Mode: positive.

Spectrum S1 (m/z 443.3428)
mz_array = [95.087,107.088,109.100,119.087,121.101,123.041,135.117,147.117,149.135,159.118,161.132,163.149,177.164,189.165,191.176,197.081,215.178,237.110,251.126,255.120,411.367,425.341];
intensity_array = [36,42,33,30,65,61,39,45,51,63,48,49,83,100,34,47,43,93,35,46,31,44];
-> By mass alone: 163.149 C12H19+, 159.118 C12H15+, 147.117 C11H15+, 121.101 C9H13+, 119.087 C9H11+, 95.087 C7H11+. Formula: undetermined. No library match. Elutes at 7.6 min.

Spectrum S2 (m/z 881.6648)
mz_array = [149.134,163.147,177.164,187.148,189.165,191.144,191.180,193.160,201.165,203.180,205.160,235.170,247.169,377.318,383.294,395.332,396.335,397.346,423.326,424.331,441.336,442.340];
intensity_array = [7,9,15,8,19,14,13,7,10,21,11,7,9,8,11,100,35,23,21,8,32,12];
ion = ["C11H17+","","C13H21+","C14H19+","C14H21+","C13H19O+","C14H23+","C13H21O+","C15H21+","C15H23+","C14H21O+","C15H23O2+","C16H23O2+","","","C28H43O+","","","C29H43O2+","","",""]
-> Best ion formula, uncertain: C58H89O6+. Elutes at 7.7 min.
Candidates for C29H44O3 [2M+H]+, with the chance of each: CC1C(=O)CCC2(C)C1CCC1(C)C2CC=C2C3CC(C)(C)CCC3(C(=O)O)CCC21C: 21%; C=C1CCC2(C(=O)O)CCC3(C)C(=CCC4C5(C)CCC(O)C(C)C5CCC43C)C2C1C: 5%; none of these: 74%

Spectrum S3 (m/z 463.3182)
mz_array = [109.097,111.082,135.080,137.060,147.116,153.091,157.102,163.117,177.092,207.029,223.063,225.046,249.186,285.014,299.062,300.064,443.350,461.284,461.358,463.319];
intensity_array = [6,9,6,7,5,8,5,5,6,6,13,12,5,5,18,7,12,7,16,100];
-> Composition C29H44NaO3+; not identified further. This ion alone may not settle the call. Elutes at 7.7 min.

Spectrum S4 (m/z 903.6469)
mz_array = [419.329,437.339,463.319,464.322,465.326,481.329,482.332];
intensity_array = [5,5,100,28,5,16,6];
ion = ["C28H44NaO+","","C29H44NaO3+","","","C29H46NaO4+",""]
-> Best ion formula, uncertain: C58H88NaO6+. Elutes at 7.7 min.

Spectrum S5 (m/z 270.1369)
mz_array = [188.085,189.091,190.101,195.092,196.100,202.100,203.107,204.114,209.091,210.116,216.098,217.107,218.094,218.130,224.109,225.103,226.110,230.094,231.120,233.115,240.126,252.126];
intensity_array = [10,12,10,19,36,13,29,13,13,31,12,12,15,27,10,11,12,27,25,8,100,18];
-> Losses from the precursor: H2O to 252.126, C2H4O2 to 210.116. Formula: undetermined. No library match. Elutes at 7.9 min.

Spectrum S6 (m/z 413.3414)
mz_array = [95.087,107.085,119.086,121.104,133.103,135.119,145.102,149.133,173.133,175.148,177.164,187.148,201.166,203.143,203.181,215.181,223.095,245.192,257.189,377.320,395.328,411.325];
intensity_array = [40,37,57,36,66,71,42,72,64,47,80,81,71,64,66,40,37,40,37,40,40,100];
ion = ["C7H11+","","C9H11+","","C10H13+","C10H15+","C11H13+","C11H17+","C13H17+","C13H19+","C13H21+","","C15H21+","C14H19O+","C15H23+","C16H23+","","C17H25O+","","","",""]
-> C28H45O2+; most likely C28H44O2 as [M+H]+. No structure assigned. Elutes at 7.9 min.

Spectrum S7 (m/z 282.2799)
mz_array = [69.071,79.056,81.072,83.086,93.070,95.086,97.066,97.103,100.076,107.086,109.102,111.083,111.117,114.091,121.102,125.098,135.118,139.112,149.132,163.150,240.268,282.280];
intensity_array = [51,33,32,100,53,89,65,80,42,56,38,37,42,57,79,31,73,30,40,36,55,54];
ion = ["C5H9+","C6H7+","","C6H11+","C7H9+","C7H11+","C6H9O+","C7H13+","C5H10NO+","C8H11+","C8H13+","","C8H15+","C6H12NO+","C9H13+","C8H13O+","C10H15+","C9H15O+","","","","C18H36NO+ (precursor)"]
-> Probably FA 18:1 amide, C18H35NO, as [M+H]+. Elutes at 7.9 min.

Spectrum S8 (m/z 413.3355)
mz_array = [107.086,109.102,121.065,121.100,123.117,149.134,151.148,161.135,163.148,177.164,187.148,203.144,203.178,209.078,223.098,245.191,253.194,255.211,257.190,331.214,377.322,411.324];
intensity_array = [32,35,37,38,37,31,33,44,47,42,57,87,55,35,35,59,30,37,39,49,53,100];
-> By mass alone: 151.148 C11H19+, 149.134 C11H17+, 123.117 C9H15+, 109.102 C8H13+, 107.086 C8H11+. Formula: undetermined. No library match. Elutes at 7.9 min.

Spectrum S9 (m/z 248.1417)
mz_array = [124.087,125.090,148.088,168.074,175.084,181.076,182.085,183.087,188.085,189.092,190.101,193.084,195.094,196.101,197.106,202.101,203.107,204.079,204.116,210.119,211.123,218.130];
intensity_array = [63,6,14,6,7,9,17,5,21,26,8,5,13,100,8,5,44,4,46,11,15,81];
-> Reads as calcium adduct ion (CaC9H24N2O3+). Elutes at 7.9 min.

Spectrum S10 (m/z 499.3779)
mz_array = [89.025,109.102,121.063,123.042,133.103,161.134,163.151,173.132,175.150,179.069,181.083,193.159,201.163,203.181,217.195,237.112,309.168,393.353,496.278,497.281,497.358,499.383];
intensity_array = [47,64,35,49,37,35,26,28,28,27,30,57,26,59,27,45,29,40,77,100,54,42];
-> Best ion formula, uncertain: C32H51O4+. Elutes at 8.0 min.

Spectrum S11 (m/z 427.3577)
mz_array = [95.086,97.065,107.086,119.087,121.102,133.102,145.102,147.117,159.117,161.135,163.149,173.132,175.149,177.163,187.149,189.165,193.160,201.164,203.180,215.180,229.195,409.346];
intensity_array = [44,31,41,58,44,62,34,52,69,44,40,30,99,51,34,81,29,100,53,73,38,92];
ion = ["C7H11+","C6H9O+","C8H11+","C9H11+","C9H13+","C10H13+","C11H13+","C11H15+","C12H15+","","C12H19+","","C13H19+","","C14H19+","C14H21+","C13H21O+","","C15H23+","C16H23+","C17H25+",""]
-> Composition C29H47O2+; not identified further. Elutes at 8.1 min.

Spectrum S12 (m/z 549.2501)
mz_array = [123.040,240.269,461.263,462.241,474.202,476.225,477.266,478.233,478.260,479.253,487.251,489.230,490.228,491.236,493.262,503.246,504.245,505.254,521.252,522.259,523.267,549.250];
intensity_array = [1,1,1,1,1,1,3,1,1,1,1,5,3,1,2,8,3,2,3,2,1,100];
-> Losses from the precursor: CH2O2 to 503.246, C2H4O2 to 489.230. Formula: undetermined. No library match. Elutes at 8.4 min.

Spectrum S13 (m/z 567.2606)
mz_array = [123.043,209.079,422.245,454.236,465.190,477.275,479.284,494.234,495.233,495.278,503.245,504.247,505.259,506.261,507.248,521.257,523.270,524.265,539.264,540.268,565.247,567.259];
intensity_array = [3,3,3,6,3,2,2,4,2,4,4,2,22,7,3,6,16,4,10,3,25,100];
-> Losses from the precursor: CH2O2 to 521.257, CH2O2 + H2O to 503.245. Formula: undetermined. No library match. Elutes at 8.5 min.

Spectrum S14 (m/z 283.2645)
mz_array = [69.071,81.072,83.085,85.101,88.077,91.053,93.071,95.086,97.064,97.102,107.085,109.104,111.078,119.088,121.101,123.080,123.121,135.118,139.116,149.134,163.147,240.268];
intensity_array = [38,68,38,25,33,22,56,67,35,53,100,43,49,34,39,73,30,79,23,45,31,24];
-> Composition C18H35O2+; not identified further. A better scan would help confirm this. Elutes at 8.5 min.

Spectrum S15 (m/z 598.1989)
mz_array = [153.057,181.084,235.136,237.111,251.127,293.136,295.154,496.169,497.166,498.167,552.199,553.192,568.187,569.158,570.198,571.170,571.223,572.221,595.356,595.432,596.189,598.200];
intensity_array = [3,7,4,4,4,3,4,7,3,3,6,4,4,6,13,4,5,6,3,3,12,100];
ion = ["","C8H14NaO3+","","C11H18NaO4+","C12H20NaO4+","","","","","","C30H31N3NaO4S+ (loss of CH2O2)","","","","","","","","","","","C31H33N3NaO6S+ (precursor)"]
-> Best ion formula, uncertain: C31H33N3NaO6S+. Elutes at 8.6 min.
Candidates for C31H33N3O6S [M+Na]+, with the chance of each: zafirlukast, COc1cc(C(=O)NS(=O)(=O)c2ccccc2C)ccc1Cc1cn(C)c2ccc(NC(=O)OC3CCCC3)cc12: 11%; none of these: 89%

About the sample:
Sample origin: Ceratotherium simum simum
MS platform: maXis
Preparation in this study: Serum extracted with methanol; C18 reversed-phase UHPLC on Bruker maXis Q-TOF, positive mode LC-MS/MS.
Sample metadata: material: serum; extract: methanol
Data set: SD Zoo - Rhino serum - 2020
